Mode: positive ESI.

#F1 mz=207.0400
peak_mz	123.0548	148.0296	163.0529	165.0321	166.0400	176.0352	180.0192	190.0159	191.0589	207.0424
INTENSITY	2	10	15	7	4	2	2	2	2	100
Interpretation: Reads as metal adduct ion. Elutes at 3.7 min.

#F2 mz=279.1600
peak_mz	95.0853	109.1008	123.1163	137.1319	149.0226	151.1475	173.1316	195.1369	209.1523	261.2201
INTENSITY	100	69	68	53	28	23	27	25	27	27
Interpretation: Fragments with one fitting formula: 173.1316 C13H17+, 151.1475 C11H19+, 137.1319 C10H17+, 123.1163 C9H15+, 109.1008 C8H13+, 95.0853 C7H11+. Ranked ion formulas (unconfirmed): C13H27O4S+, score 0.19. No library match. Elutes at 9.1 min.

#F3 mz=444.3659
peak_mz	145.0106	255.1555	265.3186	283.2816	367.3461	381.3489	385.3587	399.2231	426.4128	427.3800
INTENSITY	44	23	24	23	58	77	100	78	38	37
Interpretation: Ion formula probably C25H50NO5+. A better scan would help confirm this. Elutes at 16.5 min.

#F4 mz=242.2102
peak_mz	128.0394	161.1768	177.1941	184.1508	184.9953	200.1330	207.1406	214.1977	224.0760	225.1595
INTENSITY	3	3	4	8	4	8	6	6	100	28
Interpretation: Ion formula probably C14H28NO2+. Much of the strong signal is not assigned to this ion. Elutes at 16.8 min.

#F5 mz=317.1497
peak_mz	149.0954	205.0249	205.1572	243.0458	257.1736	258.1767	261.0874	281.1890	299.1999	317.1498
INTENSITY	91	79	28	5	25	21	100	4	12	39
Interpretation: Neutral losses: C4H8 to 261.0874. Ranked ion formulas (unconfirmed): C15H26O5P+, score 0.26. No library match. Elutes at 5.3 min.

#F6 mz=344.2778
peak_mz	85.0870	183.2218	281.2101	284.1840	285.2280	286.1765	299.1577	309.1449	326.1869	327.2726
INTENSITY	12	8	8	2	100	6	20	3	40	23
annotation	-	-	C17H29O3+ (C2H9NO lost)	-	-	-	-	-	-	-
Interpretation: Ion formula probably C19H38NO4+. Elutes at 7.9 min.

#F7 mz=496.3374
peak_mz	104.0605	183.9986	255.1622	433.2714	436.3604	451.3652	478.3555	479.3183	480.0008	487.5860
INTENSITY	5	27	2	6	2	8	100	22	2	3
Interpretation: Composition C24H51NO7P+; not identified further. A better scan would help confirm this. Much of the strong signal is not assigned to this ion. Elutes at 3.2 min.

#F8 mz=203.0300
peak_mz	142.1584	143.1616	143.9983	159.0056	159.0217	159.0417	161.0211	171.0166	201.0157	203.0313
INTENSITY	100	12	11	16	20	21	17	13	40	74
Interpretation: Neutral losses: C2H2O to 161.0211, CO2 to 159.0417. No confident formula. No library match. Elutes at 1.4 min.

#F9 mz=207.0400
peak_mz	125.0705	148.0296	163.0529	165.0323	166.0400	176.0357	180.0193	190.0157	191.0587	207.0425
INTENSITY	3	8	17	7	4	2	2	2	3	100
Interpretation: Reads as metal adduct ion. Elutes at 2.7 min.

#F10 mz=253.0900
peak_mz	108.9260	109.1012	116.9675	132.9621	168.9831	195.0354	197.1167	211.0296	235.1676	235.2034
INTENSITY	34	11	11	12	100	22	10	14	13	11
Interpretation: Fragments with one fitting formula: 109.1012 C8H13+. No confident formula. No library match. Elutes at 16.3 min.

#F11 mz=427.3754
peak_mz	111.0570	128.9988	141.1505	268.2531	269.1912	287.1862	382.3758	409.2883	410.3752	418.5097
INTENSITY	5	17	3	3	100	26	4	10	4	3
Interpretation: Composition C26H51O4+; not identified further. A better scan would help confirm this. Much of the strong signal is not assigned to this ion. Elutes at 14.4 min.

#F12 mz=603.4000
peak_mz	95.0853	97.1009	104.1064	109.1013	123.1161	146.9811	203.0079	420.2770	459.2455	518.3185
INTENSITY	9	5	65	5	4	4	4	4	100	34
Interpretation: Fragments with one fitting formula: 109.1013 C8H13+, 104.1064 C5H14NO+, 95.0853 C7H11+. Often a marker: 104.1064 (choline); isomers are possible. No confident formula. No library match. Elutes at 15.7 min.

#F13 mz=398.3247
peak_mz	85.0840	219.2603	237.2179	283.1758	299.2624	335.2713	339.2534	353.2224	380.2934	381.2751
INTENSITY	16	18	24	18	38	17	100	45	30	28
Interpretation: Ion formula probably C23H44NO4+. Elutes at 13.7 min.

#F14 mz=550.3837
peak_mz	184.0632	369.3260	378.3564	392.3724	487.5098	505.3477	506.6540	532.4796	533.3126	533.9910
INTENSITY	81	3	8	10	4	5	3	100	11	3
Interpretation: Ion formula probably C28H57NO7P+. A better scan would help confirm this. Much of the strong signal is not assigned to this ion. Elutes at 21.0 min.

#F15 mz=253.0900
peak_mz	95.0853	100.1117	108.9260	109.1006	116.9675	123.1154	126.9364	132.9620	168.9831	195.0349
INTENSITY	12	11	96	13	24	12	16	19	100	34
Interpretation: Fragments with one fitting formula: 109.1006 C8H13+, 95.0853 C7H11+. No confident formula. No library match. Elutes at 20.2 min.

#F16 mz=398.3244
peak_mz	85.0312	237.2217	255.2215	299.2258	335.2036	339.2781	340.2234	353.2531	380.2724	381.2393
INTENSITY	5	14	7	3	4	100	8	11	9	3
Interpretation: Composition C23H44NO4+; not identified further. A better scan would help confirm this. Elutes at 15.7 min.

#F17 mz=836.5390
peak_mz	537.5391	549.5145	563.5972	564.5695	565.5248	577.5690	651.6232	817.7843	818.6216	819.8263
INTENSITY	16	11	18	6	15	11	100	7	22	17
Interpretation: Ion formula probably C46H79NO10P+. Much of the strong signal is not assigned to this ion. Elutes at 3.2 min.

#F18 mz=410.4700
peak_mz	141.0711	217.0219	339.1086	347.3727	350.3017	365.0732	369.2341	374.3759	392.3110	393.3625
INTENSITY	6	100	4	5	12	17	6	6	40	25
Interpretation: Ion formula probably C28H60N+. Much of the strong signal is not assigned to this ion. Elutes at 21.9 min.

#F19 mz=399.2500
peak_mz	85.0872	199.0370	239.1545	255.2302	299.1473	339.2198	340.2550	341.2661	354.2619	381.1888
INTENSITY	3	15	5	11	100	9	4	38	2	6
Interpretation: Composition C18H40O7P+; not identified further. A better scan would help confirm this. Much of the strong signal is not assigned to this ion. Elutes at 16.9 min.

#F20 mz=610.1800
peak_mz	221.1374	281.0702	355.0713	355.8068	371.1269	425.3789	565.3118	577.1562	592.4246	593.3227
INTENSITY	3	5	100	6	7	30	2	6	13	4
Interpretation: Reads as siloxane background ion. A better scan would help confirm this. Elutes at 10.4 min.

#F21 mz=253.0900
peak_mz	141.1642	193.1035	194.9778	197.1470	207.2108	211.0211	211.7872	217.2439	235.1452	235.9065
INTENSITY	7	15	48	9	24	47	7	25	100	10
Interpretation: No confident formula. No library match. Elutes at 14.1 min.

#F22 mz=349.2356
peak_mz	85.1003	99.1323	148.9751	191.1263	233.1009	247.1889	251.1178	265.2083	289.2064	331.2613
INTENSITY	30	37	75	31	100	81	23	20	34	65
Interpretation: Composition C21H33O4+; not identified further. A better scan would help confirm this. Much of the strong signal is not assigned to this ion. Elutes at 20.9 min.

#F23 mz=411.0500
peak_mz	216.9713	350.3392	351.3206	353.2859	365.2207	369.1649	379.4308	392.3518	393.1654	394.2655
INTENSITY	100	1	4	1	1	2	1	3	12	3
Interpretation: Ranked ion formulas (unconfirmed): C12H15N2O14+, score 0.19. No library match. Elutes at 21.9 min.

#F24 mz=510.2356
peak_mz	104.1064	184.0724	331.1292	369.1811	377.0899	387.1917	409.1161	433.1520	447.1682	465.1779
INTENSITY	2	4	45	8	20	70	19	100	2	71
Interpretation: Neutral losses: C2H7N to 465.1779. Ranked ion formulas (unconfirmed): C31H32N3O4+, score 0.40. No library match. Elutes at 7.3 min.

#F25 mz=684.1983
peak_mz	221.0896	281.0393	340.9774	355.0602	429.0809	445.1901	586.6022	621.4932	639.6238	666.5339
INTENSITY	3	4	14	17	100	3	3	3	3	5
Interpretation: Reads as siloxane background ion. A better scan would help confirm this. Elutes at 14.0 min.

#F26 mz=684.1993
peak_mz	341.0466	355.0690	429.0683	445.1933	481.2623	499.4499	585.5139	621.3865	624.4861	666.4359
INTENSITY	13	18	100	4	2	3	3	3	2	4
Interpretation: Reads as siloxane background ion. A better scan would help confirm this. Elutes at 15.0 min.

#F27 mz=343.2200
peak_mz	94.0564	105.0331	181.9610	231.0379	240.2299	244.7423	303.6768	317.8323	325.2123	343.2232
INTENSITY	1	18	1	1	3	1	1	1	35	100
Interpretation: Ranked ion formulas (unconfirmed): C17H31N2O5+, score 0.87. The first would be C17H30N2O5 as [M+H]+. If C17H31N2O5+: fragment formulas: 325.2123 C17H29N2O4+, 105.0331 C7H5O+. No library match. Elutes at 7.9 min.

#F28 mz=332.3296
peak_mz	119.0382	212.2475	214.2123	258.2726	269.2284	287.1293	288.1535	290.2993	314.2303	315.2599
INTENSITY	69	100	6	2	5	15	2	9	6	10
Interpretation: Composition C23H42N+; not identified further. A better scan would help confirm this. Much of the strong signal is not assigned to this ion. Elutes at 13.5 min.

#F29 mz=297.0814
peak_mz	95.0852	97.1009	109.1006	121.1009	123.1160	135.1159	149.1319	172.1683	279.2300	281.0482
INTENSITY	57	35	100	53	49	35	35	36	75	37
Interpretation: Reads as siloxane background ion. A better scan would help confirm this. Elutes at 13.0 min.

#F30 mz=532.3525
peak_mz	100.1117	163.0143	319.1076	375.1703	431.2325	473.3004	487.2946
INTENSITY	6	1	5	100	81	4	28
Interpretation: Neutral losses: C2H7N to 487.2946. Ranked ion formulas (unconfirmed): C31H51NO4P+, score 0.61. The first would be C31H50NO4P as [M+H]+. If C31H51NO4P+: main product ions: 487.2946 C29H44O4P+, 431.2325 C25H36O4P+, 375.1703 C21H28O4P+, 319.1076 C17H20O4P+, 100.1117 C6H14N+. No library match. Elutes at 21.8 min.

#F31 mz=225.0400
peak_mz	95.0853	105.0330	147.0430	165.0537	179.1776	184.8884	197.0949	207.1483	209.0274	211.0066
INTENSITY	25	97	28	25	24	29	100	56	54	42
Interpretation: No confident formula. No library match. Elutes at 17.8 min.

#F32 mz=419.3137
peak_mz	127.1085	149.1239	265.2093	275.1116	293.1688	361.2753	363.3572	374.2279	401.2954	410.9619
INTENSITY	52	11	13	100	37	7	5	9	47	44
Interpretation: Ion formula probably C26H43O4+. A better scan would help confirm this. Much of the strong signal is not assigned to this ion. Elutes at 14.2 min.

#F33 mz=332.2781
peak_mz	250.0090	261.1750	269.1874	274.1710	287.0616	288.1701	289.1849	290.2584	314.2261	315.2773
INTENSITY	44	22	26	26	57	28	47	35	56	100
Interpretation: Ion formula probably C18H38NO4+. Much of the strong signal is not assigned to this ion. Elutes at 0.3 min.

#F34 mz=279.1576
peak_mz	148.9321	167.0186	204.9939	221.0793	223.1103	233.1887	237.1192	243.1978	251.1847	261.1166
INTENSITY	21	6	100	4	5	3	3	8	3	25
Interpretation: Composition C16H23O4+; not identified further. A better scan would help confirm this. Much of the strong signal is not assigned to this ion. Elutes at 14.4 min.

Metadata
Source: Mus musculus
Acquired on: LTQ Orbitrap Velos
Run details: method: lipidomics LC-MS/MS positive mode, LTQ Orbitrap Velos; time: 1 days; treatment: mock infection (PBS); material: lung
Study: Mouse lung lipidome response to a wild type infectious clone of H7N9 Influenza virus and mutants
Keywords: omics, lipidomics, H7N9
Repository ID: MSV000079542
